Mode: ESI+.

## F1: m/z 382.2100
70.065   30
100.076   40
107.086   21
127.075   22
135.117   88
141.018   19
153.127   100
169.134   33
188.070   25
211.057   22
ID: Low-mass fragments fit 169.134 C9H17N2O+, 153.127 C10H17O+, 135.117 C10H15+, 127.075 C7H11O2+, 107.086 C8H11+, 100.076 C5H10NO+, 70.065 C4H8N+. Possible markers: 70.065 (proline immonium). Retention time: 0.9 min.

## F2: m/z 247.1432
60.081   30 C3H10N+ protonated trimethylamine
85.028   100 C4H5O2+
86.032   12
87.032   5
146.060   24 C9H8NO+
163.003   5
187.097   20
188.071   50 C11H10NO2+ loss of C3H9N
188.100   4
201.160   6
ID: Likely Hypaphorine, C[N+](C)(C)C(Cc1c[nH]c2ccccc12)C(=O)O (C14H19N2O2, [M]+). (p = 0.86). Retention time: 1.2 min.
Structure candidates for C14H19N2O2 [M]+, most likely first: Hypaphorine, C[N+](C)(C)C(Cc1c[nH]c2ccccc12)C(=O)O, p=86%; other, p=14%

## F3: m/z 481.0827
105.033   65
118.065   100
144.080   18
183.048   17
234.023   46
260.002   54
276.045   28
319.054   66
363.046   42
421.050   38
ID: Low-mass fragments fit 144.080 C10H10N+, 118.065 C8H8N+. Retention time: 1.4 min.

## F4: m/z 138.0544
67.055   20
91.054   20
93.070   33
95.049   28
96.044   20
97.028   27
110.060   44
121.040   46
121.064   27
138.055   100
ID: The ion is C7H8NO2+. Retention time: 1.4 min.

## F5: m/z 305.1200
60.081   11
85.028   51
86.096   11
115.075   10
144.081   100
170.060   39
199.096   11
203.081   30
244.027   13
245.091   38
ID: Low-mass fragments fit 115.075 C6H11O2+, 86.096 C5H12N+, 85.028 C4H5O2+, 60.081 C3H10N+. Possible markers: 85.028 (the acylcarnitine marker). Retention time: 1.5 min.

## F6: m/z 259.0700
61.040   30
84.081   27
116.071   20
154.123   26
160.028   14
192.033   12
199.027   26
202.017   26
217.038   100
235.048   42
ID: Low-mass fragments fit 116.071 C5H10NO2+, 84.081 C5H10N+. Possible markers: 84.081 (lysine or pipecolate immonium). Retention time: 1.7 min.

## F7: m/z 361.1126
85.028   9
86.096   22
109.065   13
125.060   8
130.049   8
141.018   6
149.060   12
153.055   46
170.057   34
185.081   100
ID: Precursor loses C6H8O6 to 185.081. Low-mass fragments fit 153.055 C8H9O3+, 130.049 C5H8NO3+, 125.060 C7H9O2+, 109.065 C7H9O+, 86.096 C5H12N+, 85.028 C4H5O2+. Possible markers: 86.096 (leucine or isoleucine immonium). Retention time: 1.8 min.

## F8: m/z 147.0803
86.060   13
91.054   76 C7H7+ loss of C3H4O
107.049   11 C7H7O+ loss of C3H4
115.054   9 C9H7+ loss of CH4O
117.070   10 C9H9+ loss of CH2O
119.049   17 C8H7O+ loss of C2H4
119.085   12 C9H11+ loss of CO
132.057   11 C9H8O+•
135.080   6
147.080   100 precursor
ID: Ion formula probably C10H11O+. Possibly formed in the source. (p = 0.54). Retention time: 2.0 min.

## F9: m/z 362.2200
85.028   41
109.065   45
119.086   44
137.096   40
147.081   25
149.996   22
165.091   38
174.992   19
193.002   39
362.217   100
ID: Low-mass fragments fit 137.096 C9H13O+, 119.086 C9H11+, 109.065 C7H9O+, 85.028 C4H5O2+. Retention time: 2.0 min.

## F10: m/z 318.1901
60.081   22 C3H10N+
83.086   15 C6H11+
85.028   76 C4H5O2+
111.080   13 C7H11O+
139.075   36 C8H11O2+
157.086   84 C8H13O3+
175.096   30 C8H15O4+
241.107   9 C12H17O5+ loss of C3H11NO
259.117   20 C12H19O6+ loss of C3H9N
318.191   100 precursor
ID: Tentatively the lipid CAR 8:1;O2 (C15H27NO6, [M+H]+). (p = 0.53). Retention time: 2.1 min.

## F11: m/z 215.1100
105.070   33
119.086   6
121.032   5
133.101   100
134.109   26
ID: Ranked ion formulas (unconfirmed): C11H19O2S+ (score 0.82, explains 86%). If C11H19O2S+: main product ions: 133.101 C10H13+, 121.032 C4H9O2S+, 119.086 C9H11+, 105.070 C8H9+. Retention time: 2.2 min.

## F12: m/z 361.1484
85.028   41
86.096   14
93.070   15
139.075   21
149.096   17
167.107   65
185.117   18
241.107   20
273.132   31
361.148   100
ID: Precursor loses C6H8O6 to 185.117. Low-mass fragments fit 149.096 C10H13O+, 93.070 C7H9+, 86.096 C5H12N+, 85.028 C4H5O2+. Possible markers: 86.096 (leucine or isoleucine immonium). Retention time: 2.2 min.

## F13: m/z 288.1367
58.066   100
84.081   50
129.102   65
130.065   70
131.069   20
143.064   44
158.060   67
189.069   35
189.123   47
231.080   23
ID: Low-mass fragments fit 130.065 C9H8N+, 129.102 C6H13N2O+, 84.081 C5H10N+, 58.066 C3H8N+. Possible markers: 130.065 (indole methylene), 84.081 (lysine or pipecolate immonium). Ranked ion formulas (unconfirmed): C12H22N3O3S+ (score 0.15, explains 100%). Retention time: 2.3 min.

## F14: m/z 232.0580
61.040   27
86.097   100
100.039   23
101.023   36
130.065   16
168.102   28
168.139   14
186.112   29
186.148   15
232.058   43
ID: Low-mass fragments fit 130.065 C9H8N+, 101.023 C4H5O3+, 100.039 C4H6NO2+. Possible markers: 130.065 (indole methylene). Ranked ion formulas (unconfirmed): C5H15NO7P+ (score 0.12, explains 47%). Retention time: 2.3 min.

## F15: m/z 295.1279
77.022   100
84.081   34 C5H10N+
85.028   62 C4H5O2+
105.053   85
120.081   100 C8H10N+
130.050   43 C5H8NO3+
134.096   35 C9H12N+
147.044   75 C9H7O2+
148.112   79 C10H14N+
166.086   68 C9H12NO2+
ID: Ion formula probably C14H19N2O5+. A better scan would help confirm this. (p = 0.83). Retention time: 2.3 min.
Structure candidates for C14H18N2O5 [M+H]+, most likely first: Glutamylphenylalanine, NC(CCC(=O)NC(Cc1ccccc1)C(=O)O)C(=O)O, p=23%; NC(=O)CCC(NC(Cc1ccccc1)C(=O)O)C(=O)O, p=8%; other, p=69%

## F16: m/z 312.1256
117.070   7 C9H9+
122.027   31 C3H8NO2S+
126.022   25 C2H8NO3S+
130.050   8 C5H8NO3+
148.039   17 C8H6NO2+
159.117   100 C12H15+
160.120   7
164.038   18 C5H10NO3S+
ID: Ion formula probably C15H22NO4S+. (p = 0.59). Retention time: 2.7 min.

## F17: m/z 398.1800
69.070   37 C5H9+
97.028   34 C5H5O2+
111.117   17 C8H15+
119.086   15 C9H11+
137.096   19 C9H13O+
158.045   100 C6H8NO4+
159.117   26 C12H15+
175.112   18 C12H15O+
205.122   16 C13H17O2+
223.132   32 C13H19O3+
ID: Ion formula probably C19H28NO8+. A better scan would help confirm this. (p = 0.89). Retention time: 2.7 min.

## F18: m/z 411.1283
97.065   16 C6H9O+
119.085   20 C9H11+
141.018   17 C6H5O4+
161.096   22 C11H13O+
189.091   57 C12H13O2+
199.064   14
207.102   100 C12H15O3+
216.106   9
217.075   13
243.054   9
ID: Ion formula probably C19H23O10+. A better scan would help confirm this. (p = 0.88). Retention time: 2.7 min.

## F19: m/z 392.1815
99.044   23 C5H7O2+
107.086   19 C8H11+
135.080   19 C9H11O+
149.023   95 C8H5O3+
163.075   44 C10H11O2+
181.086   36 C10H13O3+
181.122   22 C11H17O2+
199.096   25 C10H15O4+
374.171   31 C19H24N3O5+ loss of H2O
392.182   100 precursor
ID: Ion formula probably C19H26N3O6+. The call may need more than this one scan. (p = 0.70). Retention time: 2.8 min.
Structure candidates for C19H25N3O6 [M+H]+, most likely first: Phe-Glu-Pro, NC(Cc1ccccc1)C(=O)NC(CCC(=O)O)C(=O)N1CCCC1C(=O)O, p=15%; other, p=85%

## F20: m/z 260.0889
61.040   9
85.029   22 C4H5O2+
161.097   11 C11H13O+ loss of CH2NNaO3
179.107   7 C11H15O2+ loss of CNNaO2
206.154   10
207.101   9 C12H15O3+ loss of NNaO
224.165   20
225.112   9
242.175   8
260.089   100 precursor
ID: C12H15NNaO4+; most likely C12H15NO4 as [M+Na]+. No structure assigned. Another ion of the same compound would help confirm this. (p = 0.88). Retention time: 2.8 min.

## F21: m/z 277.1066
135.080   18 C9H11O+
162.037   22
173.030   25
177.091   16 C11H13O2+
187.112   53 C13H15O+ loss of C2H2O4
203.069   14 C12H11O3+ loss of C3H6O2
219.035   59
231.101   100 C14H15O3+ loss of CH2O2
259.096   44 C15H15O4+ loss of H2O
260.074   20
ID: C15H17O5+; most likely C15H16O5 as [M+H]+. No structure assigned. (p = 0.84). Retention time: 2.8 min.

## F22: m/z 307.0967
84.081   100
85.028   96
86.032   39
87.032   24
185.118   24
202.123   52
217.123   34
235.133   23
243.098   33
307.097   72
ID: Low-mass fragments fit 85.028 C4H5O2+, 84.081 C5H10N+. Possible markers: 84.081 (lysine or pipecolate immonium). Retention time: 2.9 min.

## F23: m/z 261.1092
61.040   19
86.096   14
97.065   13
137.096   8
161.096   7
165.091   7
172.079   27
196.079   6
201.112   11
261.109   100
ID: Low-mass fragments fit 137.096 C9H13O+, 97.065 C6H9O+, 86.096 C5H12N+. Possible markers: 86.096 (leucine or isoleucine immonium). Retention time: 2.9 min.

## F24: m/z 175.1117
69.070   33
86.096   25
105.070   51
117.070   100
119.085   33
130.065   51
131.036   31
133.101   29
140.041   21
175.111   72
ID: Precursor loses C2H2O to 133.101. Low-mass fragments fit 133.101 C10H13+, 130.065 C9H8N+, 119.085 C9H11+, 117.070 C9H9+, 105.070 C8H9+, 69.070 C5H9+. Possible markers: 130.065 (indole methylene). Retention time: 3.0 min.

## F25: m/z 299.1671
61.040   15
119.085   12 C9H11+
133.101   10 C10H13+
157.101   15 C12H13+
159.117   17 C12H15+
175.148   10 C13H19+
177.127   27 C12H17O+
199.148   18 C15H19+
217.159   100 C15H21O+ loss of CH6O2S
218.163   10
ID: C16H27O3S+; most likely C16H26O3S as [M+H]+. No structure assigned. (p = 0.73). Retention time: 3.0 min.

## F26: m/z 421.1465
119.010   4 C5H4NaO2+
191.144   3 C13H19O+
211.133   3 C12H19O3+
227.164   3 C13H23O3+
245.115   26 C13H18NaO3+
287.124   3 C15H20NaO4+
323.124   5
341.135   8 C18H22NaO5+ loss of CH4O4
403.136   14 C19H24NaO8+ loss of H2O
421.147   100 precursor
ID: C19H26NaO9+; most likely C19H26O9 as [M+Na]+. No structure assigned. (p = 0.88). Retention time: 3.1 min.

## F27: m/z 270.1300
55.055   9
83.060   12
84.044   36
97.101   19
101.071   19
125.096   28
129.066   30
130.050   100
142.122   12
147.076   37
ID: Low-mass fragments fit 147.076 C5H11N2O3+, 142.122 C8H16NO+, 130.050 C5H8NO3+, 125.096 C8H13O+, 101.071 C4H9N2O+, 97.101 C7H13+, 84.044 C4H6NO+, 55.055 C4H7+. Possible markers: 84.044 (glutamate or glutamine fragment). Retention time: 3.2 min.

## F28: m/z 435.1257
119.010   12 C5H4NaO2+
121.101   10 C9H13+
181.122   8 C11H17O2+
259.094   29 C13H16NaO4+
274.143   4
301.104   6 C15H18NaO5+
337.105   4
355.116   7 C18H20NaO6+ loss of CH4O4
417.116   9 C19H22NaO9+ loss of H2O
435.126   100 precursor
ID: C19H24NaO10+; most likely C19H24O10 as [M+Na]+. No structure assigned. (p = 0.71). Retention time: 3.2 min.

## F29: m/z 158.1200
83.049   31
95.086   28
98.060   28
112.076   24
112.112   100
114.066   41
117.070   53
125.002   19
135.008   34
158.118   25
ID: No annotation. Retention time: 3.3 min.

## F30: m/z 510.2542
203.127   30 C10H19O4+
217.159   30 C15H21O+
245.154   69 C16H21O2+
263.164   100 C16H23O3+
273.075   56 C15H13O5+
274.079   32
281.174   92 C16H25O4+
293.069   49
333.131   57
334.134   26
ID: Ion formula probably C22H40NO12+. (p = 0.87). Retention time: 3.4 min.

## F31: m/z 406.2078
61.040   100
81.070   33 C6H9+
93.070   12 C7H9+
107.085   9 C8H11+
135.117   56 C10H15+
149.132   13 C11H17+
151.075   9 C9H11O2+
159.117   12 C12H15+
177.127   25 C12H17O+
195.138   40 C12H19O2+
ID: C18H32NO9+; most likely C18H28O9 as [M+NH4]+. No structure assigned. (p = 0.96). Retention time: 3.5 min.

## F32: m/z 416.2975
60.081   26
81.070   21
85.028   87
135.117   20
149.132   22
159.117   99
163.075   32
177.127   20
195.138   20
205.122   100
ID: Low-mass fragments fit 159.117 C12H15+, 149.132 C11H17+, 135.117 C10H15+, 85.028 C4H5O2+, 81.070 C6H9+, 60.081 C3H10N+. Possible markers: 85.028 (the acylcarnitine marker). Retention time: 3.6 min.

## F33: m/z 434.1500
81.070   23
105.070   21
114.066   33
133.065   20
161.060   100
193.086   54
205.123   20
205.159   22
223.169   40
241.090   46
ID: Low-mass fragments fit 114.066 C4H8N3O+, 105.070 C8H9+, 81.070 C6H9+. Retention time: 3.7 min.

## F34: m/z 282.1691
61.040   100
81.070   32 C6H9+
93.070   20 C7H9+
95.085   21 C7H11+
107.085   19 C8H11+
123.117   23 C9H15+
157.052   20
159.117   19 C12H15+
219.102   18 C13H15O3+ loss of C2H9NO
223.097   23 C12H15O4+ loss of C3H9N
ID: Ion formula probably C15H24NO4+. (p = 0.72). Retention time: 3.8 min.

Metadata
Organism or sample type: Homo sapiens
Instrument: Q Exactive
Preparation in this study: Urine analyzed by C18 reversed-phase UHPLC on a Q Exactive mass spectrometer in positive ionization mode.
Material: urine
Clinical group: healthy
Method: C18 RP-UHPLC positive mode, Q Exactive
Data set: SEED Grants - - Urine
Keywords: GNPS, Urine, SEED Grants, Metabolomics
